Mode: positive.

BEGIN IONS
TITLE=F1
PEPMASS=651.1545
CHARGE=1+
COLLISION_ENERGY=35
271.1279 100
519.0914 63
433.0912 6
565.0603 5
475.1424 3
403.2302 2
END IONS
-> Ion formula C29H31O17+; adduct and structure open. A better scan would help confirm this. Some main peaks are unassigned, so the spectrum may be mixed. Retention time: 3682 s.

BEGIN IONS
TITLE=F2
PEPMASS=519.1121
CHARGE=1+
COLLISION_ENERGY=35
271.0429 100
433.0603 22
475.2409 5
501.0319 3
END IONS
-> Ion formula C24H23O13+; adduct and structure open. A better scan would help confirm this. Retention time: 3691 s.

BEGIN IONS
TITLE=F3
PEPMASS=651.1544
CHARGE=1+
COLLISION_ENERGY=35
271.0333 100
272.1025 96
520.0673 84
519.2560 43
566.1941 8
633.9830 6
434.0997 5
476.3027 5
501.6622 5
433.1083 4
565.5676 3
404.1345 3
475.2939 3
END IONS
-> Ion formula C29H31O17+; adduct and structure open. A better scan would help confirm this. Retention time: 3693 s.

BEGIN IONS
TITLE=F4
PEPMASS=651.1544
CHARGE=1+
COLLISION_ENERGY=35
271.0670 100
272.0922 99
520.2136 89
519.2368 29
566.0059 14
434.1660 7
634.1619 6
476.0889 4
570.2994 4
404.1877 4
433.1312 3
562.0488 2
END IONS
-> Ion formula C29H31O17+; adduct and structure open. A better scan would help confirm this. Some main peaks are unassigned, so the spectrum may be mixed. Retention time: 3695 s.

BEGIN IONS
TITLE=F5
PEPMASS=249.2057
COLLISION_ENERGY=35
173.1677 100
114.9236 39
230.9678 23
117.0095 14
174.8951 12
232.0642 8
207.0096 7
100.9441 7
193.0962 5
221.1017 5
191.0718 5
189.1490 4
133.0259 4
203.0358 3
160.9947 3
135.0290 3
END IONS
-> Ion formula C13H29O4+; adduct and structure open. A better scan would help confirm this. Some main peaks are unassigned, so the spectrum may be mixed. Retention time: 3698 s.

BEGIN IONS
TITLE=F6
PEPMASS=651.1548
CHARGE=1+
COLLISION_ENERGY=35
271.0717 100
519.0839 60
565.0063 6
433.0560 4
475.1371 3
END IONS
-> Ion formula C29H31O17+; adduct and structure open. A better scan would help confirm this. Some main peaks are unassigned, so the spectrum may be mixed. Retention time: 3714 s.

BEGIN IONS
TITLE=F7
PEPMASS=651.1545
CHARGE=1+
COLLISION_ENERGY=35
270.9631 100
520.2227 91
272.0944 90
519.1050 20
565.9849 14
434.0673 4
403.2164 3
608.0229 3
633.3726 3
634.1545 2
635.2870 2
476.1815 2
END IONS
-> Ion formula C29H31O17+; adduct and structure open. A better scan would help confirm this. Some main peaks are unassigned, so the spectrum may be mixed. Retention time: 3726 s.

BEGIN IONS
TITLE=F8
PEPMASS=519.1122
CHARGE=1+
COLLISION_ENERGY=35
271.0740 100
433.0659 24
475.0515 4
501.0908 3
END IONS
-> Ion formula C24H23O13+; adduct and structure open. A better scan would help confirm this. Retention time: 3726 s.

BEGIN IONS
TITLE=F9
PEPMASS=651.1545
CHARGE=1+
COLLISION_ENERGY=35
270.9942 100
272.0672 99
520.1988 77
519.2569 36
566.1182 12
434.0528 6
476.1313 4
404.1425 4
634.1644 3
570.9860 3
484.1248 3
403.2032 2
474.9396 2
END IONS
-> Ion formula C29H31O17+; adduct and structure open. A better scan would help confirm this. Retention time: 3728 s.
Peak assignments: 270.9942: C6H7O12+ | 272.0672: C15H12O5+•

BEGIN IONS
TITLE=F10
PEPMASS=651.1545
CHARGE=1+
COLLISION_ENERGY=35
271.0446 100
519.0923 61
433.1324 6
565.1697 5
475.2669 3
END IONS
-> Ion formula C29H31O17+; adduct and structure open. A better scan would help confirm this. Retention time: 3746 s.
Peak assignments: 271.0446: C11H11O8+ | 433.1324: C18H25O12+ | 519.0923: C27H19O11+

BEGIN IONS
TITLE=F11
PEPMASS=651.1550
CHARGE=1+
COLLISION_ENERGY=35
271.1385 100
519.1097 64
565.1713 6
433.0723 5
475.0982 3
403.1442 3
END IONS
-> Ion formula C29H31O17+; adduct and structure open. A better scan would help confirm this. Retention time: 3780 s.

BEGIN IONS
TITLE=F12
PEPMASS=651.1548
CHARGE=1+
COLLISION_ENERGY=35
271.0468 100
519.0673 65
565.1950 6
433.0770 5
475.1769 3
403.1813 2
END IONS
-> Ion formula C29H31O17+; adduct and structure open. A better scan would help confirm this. Retention time: 3825 s.

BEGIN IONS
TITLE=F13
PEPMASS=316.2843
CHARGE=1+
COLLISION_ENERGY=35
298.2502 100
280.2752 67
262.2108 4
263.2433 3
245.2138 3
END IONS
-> Tentative composition C18H38NO3+. Retention time: 3860 s.
Candidates for C18H34O3 [M+NH4]+, with the chance of each: FA 18:1+1O, CCCCCCCCC1OC1CCCCCCCC(=O)O (0.13) | other (0.87)

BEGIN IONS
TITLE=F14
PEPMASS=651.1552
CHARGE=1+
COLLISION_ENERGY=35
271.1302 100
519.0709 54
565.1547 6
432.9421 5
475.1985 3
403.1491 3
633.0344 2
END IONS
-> Ion formula C29H31O17+; adduct and structure open. A better scan would help confirm this. Retention time: 3864 s.

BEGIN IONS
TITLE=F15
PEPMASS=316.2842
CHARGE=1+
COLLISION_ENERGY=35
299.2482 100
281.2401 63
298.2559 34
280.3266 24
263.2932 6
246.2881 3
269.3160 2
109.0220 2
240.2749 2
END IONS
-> Tentative composition C18H38NO3+. A better scan would help confirm this. Some main peaks are unassigned, so the spectrum may be mixed. Retention time: 3865 s.

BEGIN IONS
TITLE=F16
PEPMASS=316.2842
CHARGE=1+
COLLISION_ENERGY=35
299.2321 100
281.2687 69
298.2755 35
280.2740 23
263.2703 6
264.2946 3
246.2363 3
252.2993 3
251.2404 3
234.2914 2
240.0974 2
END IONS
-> Ion formula C18H38NO3+; adduct and structure open. A better scan would help confirm this. Some main peaks are unassigned, so the spectrum may be mixed. Retention time: 3867 s.

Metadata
Listed for the study as a whole: Petroselinum crispum, blank sample
MS platform: LTQ-FT (Thermo Fisher Scientific)
This injection: treatment: greenhouse grown, 34S labeled; tissue: shoot; cultivar: Paramount; organism: Petroselinum crispum
Study: LC-MS analysis of parsley
